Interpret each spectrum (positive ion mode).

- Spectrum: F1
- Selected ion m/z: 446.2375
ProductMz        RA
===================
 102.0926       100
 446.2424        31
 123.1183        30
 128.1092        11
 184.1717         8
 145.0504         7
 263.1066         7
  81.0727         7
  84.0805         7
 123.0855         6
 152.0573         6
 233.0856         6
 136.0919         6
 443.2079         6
Tentative composition C21H36NO9+. Confidence 0.52. Retention time: 3.0 min.
Ranked candidates for C21H35NO9 [M+H]+: CC1(C)CC(OC(=O)CCC(=O)OCCOC(=O)CCC(=O)O)CC(C)(C)N1CCO (in silico) (0.21); something else (0.79)

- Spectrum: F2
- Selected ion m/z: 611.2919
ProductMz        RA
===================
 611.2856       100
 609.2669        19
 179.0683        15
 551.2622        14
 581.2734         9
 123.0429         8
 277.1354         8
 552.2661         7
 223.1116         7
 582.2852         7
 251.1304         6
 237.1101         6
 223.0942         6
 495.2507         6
Tentative composition C35H39N4O6+. Likely class: Tetrapyrroles and derivatives. A better scan would help confirm this. Confidence 0.83. Retention time: 6.7 min.
Ranked candidates for C35H38N4O6 [M+H]+: CCC1c2cc3[nH]c4c(c3C)C(=O)C(C(=O)O)c4c3nc(cc4[nH]c(cc(n2)C1C)c(C(C)=O)c4C)C(C)C3CCC(=O)OC (0.06); C=Cc1c(C)c2cc3nc(c(CC(=O)OC)c4nc(cc5[nH]c(cc1[nH]2)c(C)c5CC)C(C)=C4C(=O)O)C(CCC(=O)O)C3C (0.05); C=CC1=C(C)C(C=c2[nH]c(=Cc3[nH]c(C=C4NC(=O)C(C)=C4C=C)c(C)c3CCC(=O)OC)c(CCC(=O)OC)c2C)=NC1=O (0.04); something else (0.85)

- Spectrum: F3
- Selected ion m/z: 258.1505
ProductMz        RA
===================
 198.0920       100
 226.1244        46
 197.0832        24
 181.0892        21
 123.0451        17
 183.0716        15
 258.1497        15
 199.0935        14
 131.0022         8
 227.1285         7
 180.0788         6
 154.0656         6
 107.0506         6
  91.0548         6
Tentative composition C16H20NO2+. Confidence 0.53. Retention time: 3.8 min.

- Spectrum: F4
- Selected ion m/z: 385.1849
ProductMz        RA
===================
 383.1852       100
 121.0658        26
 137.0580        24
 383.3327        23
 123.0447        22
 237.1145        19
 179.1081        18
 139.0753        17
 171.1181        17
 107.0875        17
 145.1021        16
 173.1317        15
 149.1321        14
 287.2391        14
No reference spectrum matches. Formula: undetermined. Small ions: 107.0875 C8H11+. Retention time: 6.1 min.

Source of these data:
Sample origin: Ceratotherium simum simum
MS platform: maXis
Study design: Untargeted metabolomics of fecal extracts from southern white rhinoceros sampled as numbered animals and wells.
Extract: methanol
Method: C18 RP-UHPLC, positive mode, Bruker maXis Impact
Material: feces
Study: SD Zoo - TheWilds - Maxis
Repository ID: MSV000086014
